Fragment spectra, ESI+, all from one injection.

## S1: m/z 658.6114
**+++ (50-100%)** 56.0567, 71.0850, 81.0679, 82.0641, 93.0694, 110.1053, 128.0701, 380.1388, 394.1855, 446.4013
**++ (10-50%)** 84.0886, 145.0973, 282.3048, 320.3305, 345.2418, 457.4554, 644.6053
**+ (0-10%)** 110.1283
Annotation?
Fragments with one fitting formula: 93.0694 C7H9+, 71.0850 C5H11+. Retention 9.9 min.

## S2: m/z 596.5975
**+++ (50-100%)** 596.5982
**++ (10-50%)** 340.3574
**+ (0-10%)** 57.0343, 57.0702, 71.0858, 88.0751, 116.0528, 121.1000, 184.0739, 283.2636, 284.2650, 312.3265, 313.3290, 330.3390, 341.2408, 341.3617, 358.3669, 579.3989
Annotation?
Ion formula probably C38H78NO3+. Estimated probability 0.59. Retention 9.2 min.
Fragment ions: 57.0343 C3H5O+; 57.0702 C4H9+; 71.0858 C5H11+; 88.0751 C4H10NO+; 283.2636 C18H35O2+; 312.3265 C20H42NO+; 340.3574 C22H46NO+; 358.3669 C22H48NO2+; 596.5982 C38H78NO3+ (precursor)

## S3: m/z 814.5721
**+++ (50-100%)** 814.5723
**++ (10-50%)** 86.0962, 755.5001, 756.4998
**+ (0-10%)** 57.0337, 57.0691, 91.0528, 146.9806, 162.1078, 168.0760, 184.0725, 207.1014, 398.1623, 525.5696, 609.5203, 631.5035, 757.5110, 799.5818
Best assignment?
Probably PC O-38:6, C46H82NO7P, as [M+Na]+. Estimated probability 0.75. Retention 9.5 min.
Fragment ions: 57.0337 C3H5O+; 57.0691 C4H9+; 86.0962 C5H12N+; 207.1014 C12H15O3+; 755.5001 C43H73NaO7P+ (loss of C3H9N); 757.5110 C43H75NaO7P+ (loss of C3H7N); 814.5723 C46H82NNaO7P+ (precursor)

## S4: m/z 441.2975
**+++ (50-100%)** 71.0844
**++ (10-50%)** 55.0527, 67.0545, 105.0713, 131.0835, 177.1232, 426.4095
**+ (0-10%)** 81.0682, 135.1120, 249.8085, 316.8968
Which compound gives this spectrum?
The ion is C26H42NaO4+. This scan alone may not settle the call. Retention 9.6 min.

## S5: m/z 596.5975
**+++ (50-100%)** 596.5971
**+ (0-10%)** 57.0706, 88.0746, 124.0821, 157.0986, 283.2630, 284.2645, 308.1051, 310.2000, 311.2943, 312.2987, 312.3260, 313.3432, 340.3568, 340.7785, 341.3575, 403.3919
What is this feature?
Ion formula probably C38H78NO3+. Estimated probability 0.59. Retention 9.3 min.
Fragment ions: 57.0706 C4H9+; 283.2630 C18H35O2+; 311.2943 C20H39O2+; 312.3260 C20H42NO+; 340.3568 C22H46NO+; 596.5971 C38H78NO3+ (precursor)

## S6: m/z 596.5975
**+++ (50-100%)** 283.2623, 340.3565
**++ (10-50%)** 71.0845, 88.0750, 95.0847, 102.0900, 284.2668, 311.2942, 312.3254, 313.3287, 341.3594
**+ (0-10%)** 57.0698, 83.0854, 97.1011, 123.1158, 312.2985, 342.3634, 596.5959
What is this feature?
Ion formula probably C38H78NO3+. Estimated probability 0.59. Retention 9.1 min.
Fragment ions: 57.0698 C4H9+; 71.0845 C5H11+; 83.0854 C6H11+; 88.0750 C4H10NO+; 95.0847 C7H11+; 97.1011 C7H13+; 123.1158 C9H15+; 283.2623 C18H35O2+; 311.2942 C20H39O2+; 312.3254 C20H42NO+; 340.3565 C22H46NO+; 596.5959 C38H78NO3+ (precursor)

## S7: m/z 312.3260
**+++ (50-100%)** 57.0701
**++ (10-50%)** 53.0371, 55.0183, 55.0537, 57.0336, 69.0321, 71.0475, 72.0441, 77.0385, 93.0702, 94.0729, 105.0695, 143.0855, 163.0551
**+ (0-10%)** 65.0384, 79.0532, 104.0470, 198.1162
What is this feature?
Ion formula probably C20H42NO+. May be an in-source fragment. Estimated probability 0.89. Retention 8.7 min.
Fragment ions: 55.0183 C3H3O+; 55.0537 C4H7+; 57.0336 C3H5O+; 57.0701 C4H9+; 65.0384 C5H5+; 72.0441 C3H6NO+; 79.0532 C6H7+; 93.0702 C7H9+

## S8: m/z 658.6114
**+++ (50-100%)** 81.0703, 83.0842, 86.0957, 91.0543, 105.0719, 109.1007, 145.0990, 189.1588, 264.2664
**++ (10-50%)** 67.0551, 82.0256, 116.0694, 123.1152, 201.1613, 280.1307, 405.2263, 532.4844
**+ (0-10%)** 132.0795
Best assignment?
Fragments with one fitting formula: 109.1007 C8H13+, 91.0543 C7H7+, 86.0957 C5H12N+, 81.0703 C6H9+. Retention 9.9 min.

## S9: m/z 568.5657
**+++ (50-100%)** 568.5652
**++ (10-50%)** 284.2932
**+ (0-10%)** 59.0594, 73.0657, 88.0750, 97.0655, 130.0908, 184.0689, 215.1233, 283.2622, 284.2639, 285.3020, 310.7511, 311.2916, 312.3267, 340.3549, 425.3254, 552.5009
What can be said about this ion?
Tentatively the lipid Cer 36:0;O2 (C36H73NO3, [M+H]+). Estimated probability 0.61. Retention 8.7 min.
Fragment ions: 73.0657 C4H9O+; 88.0750 C4H10NO+; 97.0655 C6H9O+; 283.2622 C18H35O2+; 284.2932 C18H38NO+; 312.3267 C20H42NO+; 568.5652 C36H74NO3+ (precursor)

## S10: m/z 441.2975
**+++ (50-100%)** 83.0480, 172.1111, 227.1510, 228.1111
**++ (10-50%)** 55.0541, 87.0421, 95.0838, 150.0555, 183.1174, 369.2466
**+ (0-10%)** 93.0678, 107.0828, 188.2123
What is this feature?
The ion is C26H42NaO4+. This scan alone may not settle the call. Retention 9.6 min.

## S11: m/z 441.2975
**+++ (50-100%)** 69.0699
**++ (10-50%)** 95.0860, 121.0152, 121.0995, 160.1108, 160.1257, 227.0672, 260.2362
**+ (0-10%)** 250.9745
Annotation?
Ion formula probably C26H42NaO4+. Estimated probability 0.59. Retention 9.6 min.
Fragment ions: 69.0699 C5H9+; 95.0860 C7H11+; 227.0672 C12H12NaO3+

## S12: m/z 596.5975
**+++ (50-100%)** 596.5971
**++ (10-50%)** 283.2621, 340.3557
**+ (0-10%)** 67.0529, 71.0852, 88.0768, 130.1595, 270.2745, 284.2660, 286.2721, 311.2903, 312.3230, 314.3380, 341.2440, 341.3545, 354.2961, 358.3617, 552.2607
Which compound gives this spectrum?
The ion is C38H78NO3+. This scan alone may not settle the call. Estimated probability 0.97. Retention 9.1 min.
Fragment ions: 71.0852 C5H11+; 283.2621 C18H35O2+; 340.3557 C22H46NO+; 596.5971 C38H78NO3+ (precursor)

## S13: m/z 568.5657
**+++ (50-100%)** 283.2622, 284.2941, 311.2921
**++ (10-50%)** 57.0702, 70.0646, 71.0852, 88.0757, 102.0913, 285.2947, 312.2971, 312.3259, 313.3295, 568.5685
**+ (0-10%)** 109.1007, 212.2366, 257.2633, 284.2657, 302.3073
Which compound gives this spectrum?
The ion is C36H74NO3+. Estimated probability 0.99. Retention 8.7 min.
Fragment ions: 57.0702 C4H9+; 71.0852 C5H11+; 109.1007 C8H13+; 212.2366 C14H30N+; 283.2622 C18H35O2+; 284.2941 C18H38NO+; 312.3259 C20H42NO+; 568.5685 C36H74NO3+ (precursor)

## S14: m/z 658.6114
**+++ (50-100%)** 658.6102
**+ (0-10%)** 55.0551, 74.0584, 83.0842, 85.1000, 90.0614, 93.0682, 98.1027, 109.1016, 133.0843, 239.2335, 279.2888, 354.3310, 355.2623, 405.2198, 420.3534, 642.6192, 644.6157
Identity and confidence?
Fragments with one fitting formula: 109.1016 C8H13+, 55.0551 C4H7+. Retention 9.9 min.

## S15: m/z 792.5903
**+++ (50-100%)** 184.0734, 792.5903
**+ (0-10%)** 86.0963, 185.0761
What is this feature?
Probably PC O-38:6, C46H82NO7P, as [M+H]+. Estimated probability 0.86. Retention 8.9 min.
Fragment ions: 184.0734 C5H15NO4P+; 792.5903 C46H83NO7P+ (precursor)

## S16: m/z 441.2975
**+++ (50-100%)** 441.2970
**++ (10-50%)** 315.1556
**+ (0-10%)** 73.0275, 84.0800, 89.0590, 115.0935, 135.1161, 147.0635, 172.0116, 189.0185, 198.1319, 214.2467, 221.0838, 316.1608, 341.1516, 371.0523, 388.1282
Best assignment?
Fragments with one fitting formula: 135.1161 C10H15+, 89.0590 C4H9O2+, 84.0800 C5H10N+, 73.0275 C3H5O2+. Retention 9.6 min.

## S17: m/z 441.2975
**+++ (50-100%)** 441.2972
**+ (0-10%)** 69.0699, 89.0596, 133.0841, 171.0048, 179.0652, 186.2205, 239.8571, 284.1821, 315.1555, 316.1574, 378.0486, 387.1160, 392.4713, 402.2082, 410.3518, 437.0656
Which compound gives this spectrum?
[M+Na]+ of C26H42O4; a weak lead is Diisononyl phthalate, CC(C)CCCCCCOC(=O)c1ccccc1C(=O)OCCCCCCC(C)C or something close to it. Retention 9.6 min.

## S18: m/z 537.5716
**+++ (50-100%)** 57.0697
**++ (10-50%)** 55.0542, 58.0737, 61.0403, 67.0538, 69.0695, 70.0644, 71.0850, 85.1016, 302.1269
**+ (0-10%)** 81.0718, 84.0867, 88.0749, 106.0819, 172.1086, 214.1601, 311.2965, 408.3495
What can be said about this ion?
Ion formula probably C35H73N2O+. Estimated probability 0.58. Retention 8.7 min.
Fragment ions: 55.0542 C4H7+; 57.0697 C4H9+; 67.0538 C5H7+; 69.0695 C5H9+; 70.0644 C4H8N+; 71.0850 C5H11+; 85.1016 C6H13+; 88.0749 C4H10NO+

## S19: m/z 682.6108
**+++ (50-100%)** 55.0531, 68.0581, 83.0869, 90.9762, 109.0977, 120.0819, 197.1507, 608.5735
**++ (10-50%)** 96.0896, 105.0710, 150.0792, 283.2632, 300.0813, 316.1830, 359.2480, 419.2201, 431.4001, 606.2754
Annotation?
Unknown. Retention 8.7 min.

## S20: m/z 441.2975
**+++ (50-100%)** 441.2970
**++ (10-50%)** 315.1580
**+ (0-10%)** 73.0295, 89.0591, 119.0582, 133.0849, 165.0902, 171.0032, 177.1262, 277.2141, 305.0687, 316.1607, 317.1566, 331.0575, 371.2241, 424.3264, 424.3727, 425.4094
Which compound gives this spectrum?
Ion C26H42NaO4+, likely [M+Na]+ of C26H42O4; structure open. Class: Benzene and substituted derivatives. Estimated probability 0.82. Retention 9.6 min.
Chance of each structure for C26H42O4 [M+Na]+: Diisononyl phthalate, CC(C)CCCCCCOC(=O)c1ccccc1C(=O)OCCCCCCC(C)C, p=30%; bis(2,6-dimethylheptyl) benzene-1,2-dicarboxylate, CC(C)CCCC(C)COC(=O)c1ccccc1C(=O)OCC(C)CCCC(C)C, p=5%; bis(2-ethylheptyl) benzene-1,2-dicarboxylate, CCCCCC(CC)COC(=O)c1ccccc1C(=O)OCC(CC)CCCCC, p=4%; CCCCC(CC)CCOC(=O)c1ccccc1C(=O)OCC(C)CCC(C)CC, p=3%; none of these, p=58%
Fragment ions: 165.0902 C10H13O2+; 277.2141 C16H30NaO2+ (loss of C10H12O2); 315.1580 C17H24NaO4+ (loss of C9H18); 441.2970 C26H42NaO4+ (precursor)

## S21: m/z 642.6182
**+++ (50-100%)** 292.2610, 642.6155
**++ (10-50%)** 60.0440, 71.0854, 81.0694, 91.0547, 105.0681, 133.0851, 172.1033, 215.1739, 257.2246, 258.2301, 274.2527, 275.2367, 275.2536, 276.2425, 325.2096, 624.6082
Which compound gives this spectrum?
Precursor loses H2O to 624.6082. Fragments with one fitting formula: 91.0547 C7H7+, 81.0694 C6H9+, 71.0854 C5H11+, 60.0440 C2H6NO+. Retention 8.7 min.

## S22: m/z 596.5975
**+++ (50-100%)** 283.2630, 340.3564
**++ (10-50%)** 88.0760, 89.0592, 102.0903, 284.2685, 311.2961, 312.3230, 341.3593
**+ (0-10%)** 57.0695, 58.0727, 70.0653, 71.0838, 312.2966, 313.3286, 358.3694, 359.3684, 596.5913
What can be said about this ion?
Ion formula probably C38H78NO3+. Estimated probability 0.59. Retention 9.1 min.
Fragment ions: 57.0695 C4H9+; 70.0653 C4H8N+; 88.0760 C4H10NO+; 102.0903 C5H12NO+; 283.2630 C18H35O2+; 340.3564 C22H46NO+; 358.3694 C22H48NO2+; 596.5913 C38H78NO3+ (precursor)

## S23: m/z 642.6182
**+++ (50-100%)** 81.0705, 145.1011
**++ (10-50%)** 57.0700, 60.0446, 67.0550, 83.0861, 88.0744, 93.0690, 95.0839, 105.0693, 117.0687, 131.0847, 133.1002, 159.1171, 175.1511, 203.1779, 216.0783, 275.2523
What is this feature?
Tentative formulas, best first: C43H80NO2+ 0.80. Assuming C43H80NO2+: assigned ions: 159.1171 C12H15+, 145.1011 C11H13+, 133.1002 C10H13+, 131.0847 C10H11+, 105.0693 C8H9+, 93.0690 C7H9+, 83.0861 C6H11+, 81.0705 C6H9+, 67.0550 C5H7+, 57.0700 C4H9+. Retention 8.7 min.

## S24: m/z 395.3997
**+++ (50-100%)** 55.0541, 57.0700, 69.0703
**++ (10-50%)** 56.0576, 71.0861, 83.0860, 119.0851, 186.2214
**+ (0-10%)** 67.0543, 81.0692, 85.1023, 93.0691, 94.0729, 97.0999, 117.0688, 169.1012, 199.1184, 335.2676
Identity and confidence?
Ion formula probably C25H51N2O+. Estimated probability 0.70. Retention 9.2 min.
Fragment ions: 55.0541 C4H7+; 57.0700 C4H9+; 67.0543 C5H7+; 69.0703 C5H9+; 71.0861 C5H11+; 81.0692 C6H9+; 83.0860 C6H11+; 93.0691 C7H9+; 119.0851 C9H11+; 186.2214 C12H28N+

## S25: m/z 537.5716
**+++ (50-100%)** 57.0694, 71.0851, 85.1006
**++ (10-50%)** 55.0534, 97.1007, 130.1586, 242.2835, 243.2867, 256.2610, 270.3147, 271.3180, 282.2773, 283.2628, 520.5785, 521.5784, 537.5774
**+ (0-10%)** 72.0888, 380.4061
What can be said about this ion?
Ion formula probably C35H73N2O+. Estimated probability 0.81. Retention 8.7 min.
Fragment ions: 55.0534 C4H7+; 57.0694 C4H9+; 71.0851 C5H11+; 85.1006 C6H13+; 97.1007 C7H13+; 130.1586 C8H20N+; 242.2835 C16H36N+; 270.3147 C18H40N+; 537.5774 C35H73N2O+ (precursor)

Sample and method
Species: Tunicata
MS platform: 6545 Q-TOF LC/MS
Preparation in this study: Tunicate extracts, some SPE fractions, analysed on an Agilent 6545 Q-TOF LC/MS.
Method: Agilent 6545 Q-TOF LC/MS
Material: tunicate
Dataset: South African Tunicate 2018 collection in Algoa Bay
